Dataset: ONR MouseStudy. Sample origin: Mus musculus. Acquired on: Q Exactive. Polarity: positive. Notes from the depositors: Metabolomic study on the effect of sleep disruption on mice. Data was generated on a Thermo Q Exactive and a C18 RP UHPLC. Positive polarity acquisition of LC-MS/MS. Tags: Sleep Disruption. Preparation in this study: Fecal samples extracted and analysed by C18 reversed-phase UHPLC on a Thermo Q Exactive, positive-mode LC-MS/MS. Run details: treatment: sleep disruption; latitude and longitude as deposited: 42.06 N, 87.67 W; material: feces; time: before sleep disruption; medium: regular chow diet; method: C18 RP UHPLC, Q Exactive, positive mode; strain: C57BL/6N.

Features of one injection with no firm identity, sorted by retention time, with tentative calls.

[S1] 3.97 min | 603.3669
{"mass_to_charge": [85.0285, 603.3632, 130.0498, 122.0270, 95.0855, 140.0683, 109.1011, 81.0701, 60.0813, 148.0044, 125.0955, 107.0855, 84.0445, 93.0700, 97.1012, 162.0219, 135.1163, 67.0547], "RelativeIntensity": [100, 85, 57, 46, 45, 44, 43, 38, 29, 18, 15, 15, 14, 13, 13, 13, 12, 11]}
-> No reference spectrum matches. Formula: undetermined. By mass alone: 130.0498 C5H8NO3+, 109.1011 C8H13+, 107.0855 C8H11+, 97.1012 C7H13+, 95.0855 C7H11+, 93.0700 C7H9+, 85.0285 C4H5O2+, 84.0445 C4H6NO+, 81.0701 C6H9+, 67.0547 C5H7+, 60.0813 C3H10N+.

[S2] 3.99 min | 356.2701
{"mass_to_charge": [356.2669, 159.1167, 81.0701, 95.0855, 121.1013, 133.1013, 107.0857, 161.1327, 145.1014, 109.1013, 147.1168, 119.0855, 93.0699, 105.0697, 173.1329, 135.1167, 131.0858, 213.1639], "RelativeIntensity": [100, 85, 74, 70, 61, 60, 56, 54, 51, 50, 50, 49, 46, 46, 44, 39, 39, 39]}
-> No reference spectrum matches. Candidate ion formulas, none certain: C22H34N3O+, score 0.20. By mass alone: 173.1329 C13H17+, 161.1327 C12H17+, 159.1167 C12H15+, 147.1168 C11H15+, 145.1014 C11H13+, 135.1167 C10H15+, 133.1013 C10H13+, 131.0858 C10H11+, 119.0855 C9H11+, 109.1013 C8H13+, 107.0857 C8H11+, 105.0697 C8H9+, 95.0855 C7H11+, 93.0699 C7H9+, 81.0701 C6H9+.

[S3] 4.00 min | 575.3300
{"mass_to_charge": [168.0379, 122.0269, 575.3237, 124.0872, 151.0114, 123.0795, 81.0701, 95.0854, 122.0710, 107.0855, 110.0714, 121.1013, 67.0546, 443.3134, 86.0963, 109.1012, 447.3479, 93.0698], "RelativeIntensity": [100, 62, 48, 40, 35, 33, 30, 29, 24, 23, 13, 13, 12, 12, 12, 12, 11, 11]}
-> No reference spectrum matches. Formula: undetermined. By mass alone: 109.1012 C8H13+, 107.0855 C8H11+, 95.0854 C7H11+, 93.0698 C7H9+, 86.0963 C5H12N+, 81.0701 C6H9+, 67.0546 C5H7+.

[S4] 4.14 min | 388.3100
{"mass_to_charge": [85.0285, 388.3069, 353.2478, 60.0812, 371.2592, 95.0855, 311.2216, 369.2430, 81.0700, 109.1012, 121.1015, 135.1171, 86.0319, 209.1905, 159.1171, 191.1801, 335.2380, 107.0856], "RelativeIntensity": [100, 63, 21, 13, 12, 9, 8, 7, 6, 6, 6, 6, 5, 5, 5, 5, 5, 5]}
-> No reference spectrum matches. Formula: undetermined. By mass alone: 159.1171 C12H15+, 135.1171 C10H15+, 109.1012 C8H13+, 95.0855 C7H11+, 85.0285 C4H5O2+, 81.0700 C6H9+, 60.0812 C3H10N+.

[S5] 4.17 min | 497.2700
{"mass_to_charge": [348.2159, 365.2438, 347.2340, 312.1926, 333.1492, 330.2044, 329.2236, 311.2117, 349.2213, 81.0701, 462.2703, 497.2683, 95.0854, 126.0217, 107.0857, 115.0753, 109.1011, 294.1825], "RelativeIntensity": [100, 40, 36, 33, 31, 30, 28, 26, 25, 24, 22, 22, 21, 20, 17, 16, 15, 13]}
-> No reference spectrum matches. Formula: undetermined. By mass alone: 109.1011 C8H13+, 107.0857 C8H11+, 95.0854 C7H11+, 81.0701 C6H9+.

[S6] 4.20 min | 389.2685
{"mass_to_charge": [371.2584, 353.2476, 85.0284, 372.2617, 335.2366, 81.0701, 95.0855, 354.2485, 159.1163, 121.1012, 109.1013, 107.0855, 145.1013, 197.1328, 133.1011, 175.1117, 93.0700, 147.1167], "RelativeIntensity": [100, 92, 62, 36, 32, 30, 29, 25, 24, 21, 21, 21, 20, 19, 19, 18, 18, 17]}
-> Tentatively 3,6-Diketocholanic acid, CC(CCC(=O)O)C1CCC2C3CC(=O)C4CC(=O)CCC4(C)C3CCC12C or a related isomer (C24H36O4, [M+H]+). Likely class: Steroids and steroid derivatives.
Structure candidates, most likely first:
- 3,7-Diketocholanic acid, CC(CCC(=O)O)C1CCC2C3C(=O)CC4CC(=O)CCC4(C)C3CCC12C as [M+H]+ (0.12)
- 3,6-Diketocholanic acid, CC(CCC(=O)O)C1CCC2C3CC(=O)C4CC(=O)CCC4(C)C3CCC12C as [M+H]+ (0.06)
- CC(CCC(=O)O)C1CCC2C3C(=O)C(O)C4CC(O)CCC4(C)C3CCC12C as [M+H-H2O]+ (0.03)
- none of these (0.79)
Peaks:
- 81.0701: C6H9+
- 85.0284: C4H5O2+
- 93.0700: C7H9+
- 95.0855: C7H11+
- 107.0855: C8H11+
- 109.1013: C8H13+
- 133.1011: C10H13+
- 145.1013: C11H13+
- 147.1167: C11H15+
- 159.1163: C12H15+
- 175.1117: C12H15O+
- 197.1328: C15H17+
- 335.2366: C24H31O+
- 353.2476: C24H33O2+
- 371.2584: C24H35O3+

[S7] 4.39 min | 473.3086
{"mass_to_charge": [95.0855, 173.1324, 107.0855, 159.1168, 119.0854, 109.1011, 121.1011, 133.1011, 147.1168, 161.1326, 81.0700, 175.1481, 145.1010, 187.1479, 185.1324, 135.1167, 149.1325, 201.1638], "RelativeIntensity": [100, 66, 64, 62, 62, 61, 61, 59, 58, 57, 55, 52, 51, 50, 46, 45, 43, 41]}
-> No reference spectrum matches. Candidate ion formulas, none certain: C25H45O8+, score 0.28. By mass alone: 173.1324 C13H17+, 161.1326 C12H17+, 159.1168 C12H15+, 149.1325 C11H17+, 147.1168 C11H15+, 145.1010 C11H13+, 135.1167 C10H15+, 133.1011 C10H13+, 119.0854 C9H11+, 109.1011 C8H13+, 107.0855 C8H11+, 95.0855 C7H11+, 81.0700 C6H9+.

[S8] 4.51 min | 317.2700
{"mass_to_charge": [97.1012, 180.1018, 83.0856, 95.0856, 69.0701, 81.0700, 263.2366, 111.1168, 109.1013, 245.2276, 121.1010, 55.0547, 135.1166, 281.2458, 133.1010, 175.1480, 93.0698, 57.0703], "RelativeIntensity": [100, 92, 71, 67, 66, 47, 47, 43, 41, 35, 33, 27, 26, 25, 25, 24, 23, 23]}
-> Likely 9,10-Dihydroxystearic acid, CCCCCCCCC(O)C(O)CCCCCCCC(=O)O or a close isomer (C18H36O4, [M+H]+).
Peaks:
- 55.0547: C4H7+
- 57.0703: C4H9+
- 69.0701: C5H9+
- 81.0700: C6H9+
- 83.0856: C6H11+
- 93.0698: C7H9+
- 95.0856: C7H11+
- 97.1012: C7H13+
- 109.1013: C8H13+
- 111.1168: C8H15+
- 133.1010: C10H13+
- 135.1166: C10H15+
- 245.2276: C18H29+
- 263.2366: C18H31O+
- 281.2458: C18H33O2+

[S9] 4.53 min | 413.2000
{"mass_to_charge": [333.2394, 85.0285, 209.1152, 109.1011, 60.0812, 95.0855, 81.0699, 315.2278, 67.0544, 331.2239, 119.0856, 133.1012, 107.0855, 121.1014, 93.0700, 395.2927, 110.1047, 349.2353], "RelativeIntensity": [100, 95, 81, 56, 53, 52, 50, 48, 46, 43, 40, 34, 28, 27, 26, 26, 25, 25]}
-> Ion C19H34NaO6S+, likely [M+Na]+ of C19H34O6S; structure open.
Peaks:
- 67.0544: C5H7+
- 81.0699: C6H9+
- 85.0285: C4H5O2+
- 93.0700: C7H9+
- 95.0855: C7H11+
- 107.0855: C8H11+
- 109.1011: C8H13+
- 119.0856: C9H11+
- 133.1012: C10H13+
- 209.1152: C10H18NaO3+
- 315.2278: C19H32NaO2+
- 331.2239: C19H32NaO3+
- 333.2394: C19H34NaO3+
- 349.2353: C19H34NaO4+

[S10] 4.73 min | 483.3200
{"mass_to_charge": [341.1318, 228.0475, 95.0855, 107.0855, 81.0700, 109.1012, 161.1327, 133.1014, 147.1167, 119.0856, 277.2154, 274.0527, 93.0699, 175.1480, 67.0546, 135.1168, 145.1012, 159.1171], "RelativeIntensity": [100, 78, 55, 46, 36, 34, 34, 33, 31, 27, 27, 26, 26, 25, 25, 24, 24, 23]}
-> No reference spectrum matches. Formula: undetermined. By mass alone: 161.1327 C12H17+, 159.1171 C12H15+, 147.1167 C11H15+, 145.1012 C11H13+, 135.1168 C10H15+, 133.1014 C10H13+, 119.0856 C9H11+, 109.1012 C8H13+, 107.0855 C8H11+, 95.0855 C7H11+, 93.0699 C7H9+, 81.0700 C6H9+, 67.0546 C5H7+.

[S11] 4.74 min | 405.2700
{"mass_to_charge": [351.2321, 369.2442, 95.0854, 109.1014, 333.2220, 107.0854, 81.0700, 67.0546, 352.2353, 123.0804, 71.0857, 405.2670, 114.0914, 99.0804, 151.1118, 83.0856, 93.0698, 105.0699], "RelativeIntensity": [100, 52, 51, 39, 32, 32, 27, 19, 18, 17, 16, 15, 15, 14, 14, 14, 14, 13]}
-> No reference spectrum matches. Formula: undetermined. By mass alone: 109.1014 C8H13+, 107.0854 C8H11+, 105.0699 C8H9+, 95.0854 C7H11+, 93.0698 C7H9+, 83.0856 C6H11+, 81.0700 C6H9+, 71.0857 C5H11+, 67.0546 C5H7+.

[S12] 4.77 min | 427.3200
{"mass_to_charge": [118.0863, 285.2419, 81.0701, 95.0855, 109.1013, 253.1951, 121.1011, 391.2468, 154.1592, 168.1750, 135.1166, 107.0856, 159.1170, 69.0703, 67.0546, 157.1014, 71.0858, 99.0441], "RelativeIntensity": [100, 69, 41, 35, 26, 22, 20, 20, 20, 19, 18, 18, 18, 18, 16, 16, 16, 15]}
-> Composition C28H43O3+; not identified further.
Peaks:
- 67.0546: C5H7+
- 69.0703: C5H9+
- 71.0858: C5H11+
- 81.0701: C6H9+
- 95.0855: C7H11+
- 99.0441: C5H7O2+
- 107.0856: C8H11+
- 109.1013: C8H13+
- 135.1166: C10H15+
- 157.1014: C12H13+
- 159.1170: C12H15+
- 253.1951: C19H25+
- 285.2419: C17H33O3+

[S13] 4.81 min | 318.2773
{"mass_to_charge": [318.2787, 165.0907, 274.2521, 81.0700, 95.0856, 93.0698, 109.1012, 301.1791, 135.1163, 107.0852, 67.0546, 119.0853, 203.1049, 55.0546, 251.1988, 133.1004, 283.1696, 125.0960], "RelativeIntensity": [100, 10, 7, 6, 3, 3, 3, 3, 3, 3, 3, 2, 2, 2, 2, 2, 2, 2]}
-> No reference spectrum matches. Formula: undetermined. By mass alone: 119.0853 C9H11+, 109.1012 C8H13+, 107.0852 C8H11+, 95.0856 C7H11+, 93.0698 C7H9+, 81.0700 C6H9+, 67.0546 C5H7+, 55.0546 C4H7+.

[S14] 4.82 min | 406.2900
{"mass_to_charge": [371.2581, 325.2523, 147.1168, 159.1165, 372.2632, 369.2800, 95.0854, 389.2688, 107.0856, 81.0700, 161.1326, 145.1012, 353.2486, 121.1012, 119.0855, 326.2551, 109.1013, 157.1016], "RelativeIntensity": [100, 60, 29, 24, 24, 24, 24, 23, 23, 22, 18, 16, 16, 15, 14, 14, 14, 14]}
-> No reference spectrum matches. Formula: undetermined. By mass alone: 161.1326 C12H17+, 159.1165 C12H15+, 157.1016 C12H13+, 147.1168 C11H15+, 145.1012 C11H13+, 119.0855 C9H11+, 109.1013 C8H13+, 107.0856 C8H11+, 95.0854 C7H11+, 81.0700 C6H9+.

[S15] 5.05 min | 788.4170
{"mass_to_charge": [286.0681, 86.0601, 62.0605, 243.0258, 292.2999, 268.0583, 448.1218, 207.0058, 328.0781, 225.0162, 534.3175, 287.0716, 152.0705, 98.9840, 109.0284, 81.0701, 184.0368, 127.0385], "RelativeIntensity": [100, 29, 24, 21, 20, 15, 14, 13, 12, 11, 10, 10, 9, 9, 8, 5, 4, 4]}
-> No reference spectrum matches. Formula: undetermined. By mass alone: 86.0601 C4H8NO+, 62.0605 C2H8NO+.

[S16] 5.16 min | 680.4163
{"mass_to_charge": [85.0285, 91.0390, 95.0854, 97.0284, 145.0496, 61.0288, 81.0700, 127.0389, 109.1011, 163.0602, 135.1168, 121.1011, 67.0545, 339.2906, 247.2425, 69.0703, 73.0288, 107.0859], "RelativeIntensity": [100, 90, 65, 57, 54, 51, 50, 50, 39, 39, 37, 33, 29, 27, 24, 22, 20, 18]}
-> Tentative composition C33H62NO13+.
Peaks:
- 61.0288: C2H5O2+
- 67.0545: C5H7+
- 69.0703: C5H9+
- 73.0288: C3H5O2+
- 81.0700: C6H9+
- 85.0285: C4H5O2+
- 91.0390: C3H7O3+
- 95.0854: C7H11+
- 97.0284: C5H5O2+
- 107.0859: C8H11+
- 109.1011: C8H13+
- 127.0389: C6H7O3+
- 135.1168: C10H15+
- 145.0496: C6H9O4+
- 163.0602: C6H11O5+
- 247.2425: C18H31+
- 339.2906: C21H39O3+

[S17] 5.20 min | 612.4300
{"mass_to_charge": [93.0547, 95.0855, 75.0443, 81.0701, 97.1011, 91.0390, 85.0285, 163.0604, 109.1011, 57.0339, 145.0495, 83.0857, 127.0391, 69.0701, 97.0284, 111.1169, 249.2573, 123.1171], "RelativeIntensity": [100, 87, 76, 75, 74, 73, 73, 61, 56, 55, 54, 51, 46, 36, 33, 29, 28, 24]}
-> Ion C30H62NO11+, likely [M+NH4]+ of C30H58O11; structure open.
Peaks:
- 57.0339: C3H5O+
- 69.0701: C5H9+
- 75.0443: C3H7O2+
- 81.0701: C6H9+
- 83.0857: C6H11+
- 85.0285: C4H5O2+
- 91.0390: C3H7O3+
- 93.0547: C3H9O3+
- 95.0855: C7H11+
- 97.0284: C5H5O2+
- 97.1011: C7H13+
- 109.1011: C8H13+
- 111.1169: C8H15+
- 123.1171: C9H15+
- 127.0391: C6H7O3+
- 145.0495: C6H9O4+
- 163.0604: C6H11O5+
- 249.2573: C18H33+

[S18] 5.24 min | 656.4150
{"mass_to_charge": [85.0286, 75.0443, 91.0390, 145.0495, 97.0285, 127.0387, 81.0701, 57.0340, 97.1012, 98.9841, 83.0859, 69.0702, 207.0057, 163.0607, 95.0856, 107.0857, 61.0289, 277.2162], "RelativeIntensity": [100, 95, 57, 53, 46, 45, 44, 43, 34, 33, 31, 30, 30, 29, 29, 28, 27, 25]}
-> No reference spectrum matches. Candidate ion formulas, none certain: C38H58NO8+, score 0.19. By mass alone: 107.0857 C8H11+, 97.1012 C7H13+, 95.0856 C7H11+, 91.0390 C3H7O3+, 85.0286 C4H5O2+, 83.0859 C6H11+, 81.0701 C6H9+, 75.0443 C3H7O2+, 69.0702 C5H9+, 61.0289 C2H5O2+, 57.0340 C3H5O+.

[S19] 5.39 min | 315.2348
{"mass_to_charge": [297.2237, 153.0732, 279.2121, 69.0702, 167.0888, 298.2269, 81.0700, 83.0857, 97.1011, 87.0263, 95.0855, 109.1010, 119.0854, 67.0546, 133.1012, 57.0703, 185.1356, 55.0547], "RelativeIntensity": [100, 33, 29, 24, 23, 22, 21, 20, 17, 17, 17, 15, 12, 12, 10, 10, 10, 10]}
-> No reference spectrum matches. Candidate ion formulas, none certain: C18H35O2S+, score 0.86. If right, neutral C18H34O2S, [M+H]+. If C18H35O2S+: fragment formulas: 297.2237 C18H33OS+, 279.2121 C18H31S+, 185.1356 C11H21S+, 167.0888 C10H15S+, 153.0732 C9H13S+, 133.1012 C10H13+, 119.0854 C9H11+, 109.1010 C8H13+, 97.1011 C7H13+, 95.0855 C7H11+, 87.0263 C4H7S+, 83.0857 C6H11+, 81.0700 C6H9+, 69.0702 C5H9+, 67.0546 C5H7+, 57.0703 C4H9+, 55.0547 C4H7+. Losses from the precursor: H2O to 297.2237.

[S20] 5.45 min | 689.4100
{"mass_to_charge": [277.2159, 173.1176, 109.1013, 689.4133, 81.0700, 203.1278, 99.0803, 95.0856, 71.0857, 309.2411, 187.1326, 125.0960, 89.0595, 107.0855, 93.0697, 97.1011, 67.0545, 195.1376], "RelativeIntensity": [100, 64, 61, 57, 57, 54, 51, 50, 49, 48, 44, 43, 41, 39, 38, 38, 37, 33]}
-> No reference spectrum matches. Candidate ion formulas, none certain: C35H61O13+, score 0.18. By mass alone: 109.1013 C8H13+, 107.0855 C8H11+, 97.1011 C7H13+, 95.0856 C7H11+, 93.0697 C7H9+, 89.0595 C4H9O2+, 81.0700 C6H9+, 71.0857 C5H11+, 67.0545 C5H7+.

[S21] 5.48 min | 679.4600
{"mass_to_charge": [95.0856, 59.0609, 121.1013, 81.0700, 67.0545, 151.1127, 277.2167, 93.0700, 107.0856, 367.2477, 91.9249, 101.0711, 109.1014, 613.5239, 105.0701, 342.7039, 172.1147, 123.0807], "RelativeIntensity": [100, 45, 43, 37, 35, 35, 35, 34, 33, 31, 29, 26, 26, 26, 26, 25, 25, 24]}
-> Tentative composition C33H68NaO12+. Another ion of the same compound would help confirm this.
Peaks:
- 67.0545: C5H7+
- 81.0700: C6H9+
- 93.0700: C7H9+
- 95.0856: C7H11+
- 105.0701: C8H9+
- 107.0856: C8H11+
- 109.1014: C8H13+
- 123.0807: C8H11O+
- 151.1127: C10H15O+
- 277.2167: C18H29O2+

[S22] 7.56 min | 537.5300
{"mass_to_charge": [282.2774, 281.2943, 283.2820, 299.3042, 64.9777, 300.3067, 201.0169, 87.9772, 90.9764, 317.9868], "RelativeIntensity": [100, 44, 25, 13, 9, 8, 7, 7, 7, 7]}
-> Tentative composition C34H69N2O2+. A better scan would help confirm this.
Structure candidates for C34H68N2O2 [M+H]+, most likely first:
- N-[2-(hexadecanoylamino)ethyl]hexadecanamide, CCCCCCCCCCCCCCCC(=O)NCCNC(=O)CCCCCCCCCCCCCCC (0.38)
- none of these (0.62)
Peaks:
- 281.2943: C18H37N2+
- 282.2774: C18H36NO+
- 299.3042: C18H39N2O+

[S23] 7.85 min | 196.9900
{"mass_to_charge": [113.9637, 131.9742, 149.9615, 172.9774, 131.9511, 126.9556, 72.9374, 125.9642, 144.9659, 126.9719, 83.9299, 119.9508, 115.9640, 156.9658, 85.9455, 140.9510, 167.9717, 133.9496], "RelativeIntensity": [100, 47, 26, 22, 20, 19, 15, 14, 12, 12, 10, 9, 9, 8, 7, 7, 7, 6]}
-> Likely inorganic or metal-containing ion.
